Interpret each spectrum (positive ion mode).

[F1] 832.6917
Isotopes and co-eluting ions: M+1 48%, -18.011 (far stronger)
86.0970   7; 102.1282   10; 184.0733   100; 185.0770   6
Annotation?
Fragments with one fitting formula: 102.1282 C6H16N+, 86.0970 C5H12N+. Formula: undetermined. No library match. Retention 632 s. Collision energy 30.

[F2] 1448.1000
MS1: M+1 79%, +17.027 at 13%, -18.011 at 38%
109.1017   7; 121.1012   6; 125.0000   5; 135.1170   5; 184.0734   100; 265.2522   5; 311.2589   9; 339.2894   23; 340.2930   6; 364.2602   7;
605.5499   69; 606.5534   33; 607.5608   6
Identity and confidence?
Fragments with one fitting formula: 135.1170 C10H15+, 121.1012 C9H13+, 109.1017 C8H13+. Formula: undetermined. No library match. Retention 619 s. Collision energy 30.

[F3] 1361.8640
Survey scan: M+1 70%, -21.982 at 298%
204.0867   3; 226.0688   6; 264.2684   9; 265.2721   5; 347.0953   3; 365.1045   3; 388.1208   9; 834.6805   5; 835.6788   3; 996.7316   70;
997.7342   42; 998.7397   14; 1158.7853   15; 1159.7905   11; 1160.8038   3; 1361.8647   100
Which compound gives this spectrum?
Tentative composition C68H126N2NaO23+. Retention 624 s. Collision energy 30.
Fragment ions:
1361.8647 precursor
388.1208 C23H18NO5+
226.0688 C8H13NNaO5+
204.0867 C8H14NO5+

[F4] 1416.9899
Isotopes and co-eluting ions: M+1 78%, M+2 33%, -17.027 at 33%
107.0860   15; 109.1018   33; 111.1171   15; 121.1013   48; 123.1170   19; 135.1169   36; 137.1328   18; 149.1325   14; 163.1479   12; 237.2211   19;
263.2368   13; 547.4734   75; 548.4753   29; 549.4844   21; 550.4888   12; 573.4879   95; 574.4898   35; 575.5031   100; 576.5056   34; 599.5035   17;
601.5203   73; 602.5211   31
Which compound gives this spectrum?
Tentative composition C77H144NO17P2+. Some main peaks are unassigned, so the spectrum may be mixed. Retention 630 s. Collision energy 30.

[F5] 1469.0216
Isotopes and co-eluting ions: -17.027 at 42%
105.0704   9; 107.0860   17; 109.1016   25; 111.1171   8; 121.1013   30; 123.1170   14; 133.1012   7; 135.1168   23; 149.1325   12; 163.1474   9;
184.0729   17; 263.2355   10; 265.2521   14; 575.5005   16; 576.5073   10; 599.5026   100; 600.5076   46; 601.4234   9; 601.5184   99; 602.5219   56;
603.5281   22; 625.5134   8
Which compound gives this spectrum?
Fragments with one fitting formula: 133.1012 C10H13+, 123.1170 C9H15+, 121.1013 C9H13+, 111.1171 C8H15+, 109.1016 C8H13+, 107.0860 C8H11+, 105.0704 C8H9+. Formula: undetermined. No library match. Retention 635 s. Collision energy 30.

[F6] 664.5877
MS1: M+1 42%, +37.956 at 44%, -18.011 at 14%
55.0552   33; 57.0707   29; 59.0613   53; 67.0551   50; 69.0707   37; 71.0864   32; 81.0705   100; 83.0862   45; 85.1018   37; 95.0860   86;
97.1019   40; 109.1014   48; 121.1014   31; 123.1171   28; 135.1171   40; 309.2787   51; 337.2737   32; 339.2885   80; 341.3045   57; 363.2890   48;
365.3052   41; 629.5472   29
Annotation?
Tentative composition C41H78NO5+. Retention 643 s. Collision energy 30.
Fragment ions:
135.1171 C10H15+
123.1171 C9H15+
121.1014 C9H13+
109.1014 C8H13+
97.1019 C7H13+
95.0860 C7H11+
85.1018 C6H13+
83.0862 C6H11+
81.0705 C6H9+
71.0864 C5H11+
69.0707 C5H9+
67.0551 C5H7+
57.0707 C4H9+
55.0552 C4H7+

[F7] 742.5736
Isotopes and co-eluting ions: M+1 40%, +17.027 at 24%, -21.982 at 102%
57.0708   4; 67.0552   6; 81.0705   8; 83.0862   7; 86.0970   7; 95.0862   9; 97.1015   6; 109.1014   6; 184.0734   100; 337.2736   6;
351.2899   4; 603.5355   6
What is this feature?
Likely the lipid PC O-34:3 (C42H80NO7P, [M+H]+). Retention 627 s. Collision energy 30.
Fragment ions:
603.5355 C39H71O4+ (C3H10NO3P lost)
351.2899 C22H39O3+
184.0734 C5H15NO4P+
109.1014 C8H13+
97.1015 C7H13+
95.0862 C7H11+
86.0970 C5H12N+
83.0862 C6H11+
81.0705 C6H9+
67.0552 C5H7+
57.0708 C4H9+

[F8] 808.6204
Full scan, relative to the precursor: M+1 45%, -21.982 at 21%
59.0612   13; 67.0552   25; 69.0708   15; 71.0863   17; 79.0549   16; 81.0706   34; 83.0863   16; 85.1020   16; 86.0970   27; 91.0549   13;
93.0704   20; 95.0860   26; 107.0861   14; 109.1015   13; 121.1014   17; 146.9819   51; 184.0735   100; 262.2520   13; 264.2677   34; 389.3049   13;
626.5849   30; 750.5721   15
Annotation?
Tentative composition C47H87NO7P+. Retention 642 s. Collision energy 30.
Fragment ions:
184.0735 C5H15NO4P+
121.1014 C9H13+
109.1015 C8H13+
107.0861 C8H11+
95.0860 C7H11+
93.0704 C7H9+
91.0549 C7H7+
86.0970 C5H12N+
85.1020 C6H13+
83.0863 C6H11+
81.0706 C6H9+
79.0549 C6H7+
71.0863 C5H11+
69.0708 C5H9+
67.0552 C5H7+

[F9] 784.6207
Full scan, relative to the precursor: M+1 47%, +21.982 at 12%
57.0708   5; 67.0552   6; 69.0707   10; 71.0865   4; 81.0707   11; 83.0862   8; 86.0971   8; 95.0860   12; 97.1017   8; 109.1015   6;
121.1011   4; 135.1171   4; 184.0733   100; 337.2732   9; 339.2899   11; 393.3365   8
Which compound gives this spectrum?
Tentative composition C45H87NO7P+. Class: Glycerophospholipids. Retention 650 s. Collision energy 30.
Fragment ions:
339.2899 C21H39O3+
184.0733 C5H15NO4P+
135.1171 C10H15+
121.1011 C9H13+
109.1015 C8H13+
97.1017 C7H13+
95.0860 C7H11+
86.0971 C5H12N+
83.0862 C6H11+
81.0707 C6H9+
71.0865 C5H11+
69.0707 C5H9+
67.0552 C5H7+
57.0708 C4H9+

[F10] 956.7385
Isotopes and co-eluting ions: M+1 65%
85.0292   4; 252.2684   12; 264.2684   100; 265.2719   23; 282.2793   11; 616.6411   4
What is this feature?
Composition C54H102NO12+; not identified further. Retention 640 s. Collision energy 30.

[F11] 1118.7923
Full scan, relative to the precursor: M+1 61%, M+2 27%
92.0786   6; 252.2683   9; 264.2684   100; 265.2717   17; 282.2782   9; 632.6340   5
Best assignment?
Composition C60H112NO17+; not identified further. Another ion of the same compound would help confirm this. Retention 634 s. Collision energy 30.

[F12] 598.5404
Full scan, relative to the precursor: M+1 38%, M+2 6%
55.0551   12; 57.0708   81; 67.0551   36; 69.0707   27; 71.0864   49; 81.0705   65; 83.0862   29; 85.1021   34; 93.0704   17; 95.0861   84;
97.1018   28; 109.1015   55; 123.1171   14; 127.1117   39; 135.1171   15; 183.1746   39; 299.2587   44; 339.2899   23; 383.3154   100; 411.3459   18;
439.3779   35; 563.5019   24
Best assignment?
Composition C36H72NO5+; not identified further. Class: Glycerolipids. Retention 627 s. Collision energy 30.
Fragment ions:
339.2899 C21H39O3+
299.2587 C18H35O3+
183.1746 C12H23O+
135.1171 C10H15+
127.1117 C8H15O+
123.1171 C9H15+
109.1015 C8H13+
97.1018 C7H13+
95.0861 C7H11+
93.0704 C7H9+
85.1021 C6H13+
83.0862 C6H11+
81.0705 C6H9+
71.0864 C5H11+
69.0707 C5H9+
67.0551 C5H7+
57.0708 C4H9+
55.0551 C4H7+

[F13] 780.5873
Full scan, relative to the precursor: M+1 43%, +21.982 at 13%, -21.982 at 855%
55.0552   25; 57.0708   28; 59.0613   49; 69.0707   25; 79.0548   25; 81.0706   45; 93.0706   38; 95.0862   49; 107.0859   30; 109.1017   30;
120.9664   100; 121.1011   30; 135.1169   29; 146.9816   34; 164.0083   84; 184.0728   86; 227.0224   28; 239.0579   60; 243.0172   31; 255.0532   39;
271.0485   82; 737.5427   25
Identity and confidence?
Tentative composition C43H84NNaO7P+. Class: Glycerophospholipids. Another ion of the same compound would help confirm this. Retention 647 s. Collision energy 30.
Fragment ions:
184.0728 C9H12O4+•
164.0083 C2H8NNaO4P+
146.9816 C2H5NaO4P+
135.1169 C10H15+
121.1011 C9H13+
109.1017 C8H13+
107.0859 C8H11+
95.0862 C7H11+
93.0706 C7H9+
81.0706 C6H9+
79.0548 C6H7+
69.0707 C5H9+
57.0708 C4H9+
55.0552 C4H7+

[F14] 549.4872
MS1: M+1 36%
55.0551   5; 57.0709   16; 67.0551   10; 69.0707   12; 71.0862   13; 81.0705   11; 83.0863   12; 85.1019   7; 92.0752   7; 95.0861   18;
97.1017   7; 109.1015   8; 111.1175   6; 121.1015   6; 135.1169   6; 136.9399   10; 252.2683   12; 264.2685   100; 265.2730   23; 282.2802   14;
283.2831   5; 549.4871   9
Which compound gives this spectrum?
Tentative composition C35H65O4+. This spectrum alone may not be enough to confirm it. Some main peaks are unassigned, so the spectrum may be mixed. Retention 622 s. Collision energy 30.

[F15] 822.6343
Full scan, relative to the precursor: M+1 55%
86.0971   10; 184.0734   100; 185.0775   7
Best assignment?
Likely the lipid PC O-40:5 (C48H88NO7P, [M+H]+). Retention 625 s. Collision energy 30.
Fragment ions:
184.0734 C5H15NO4P+
86.0971 C5H12N+

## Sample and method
Organism: Homo sapiens
MS platform: Thermo Q Exactive Orbitrap
Study design: Untargeted lipidomics of three human cell types (THP1, K562 and mobilized peripheral blood CD34+ cells) at baseline, focusing on phospholipids relevant to endosomal antiviral immunity. The design compares cell types, each with three replicates, in both ionisation polarities.
Run details: strain: THP1; material: cultured cells; genotype: IFITM3 overexpression; chromatography: Reversed phase; ACQUITY UPLC HSS T3 (150 x 2.1mm,1.8um); group: THP1 Oe-IFITM3
Project: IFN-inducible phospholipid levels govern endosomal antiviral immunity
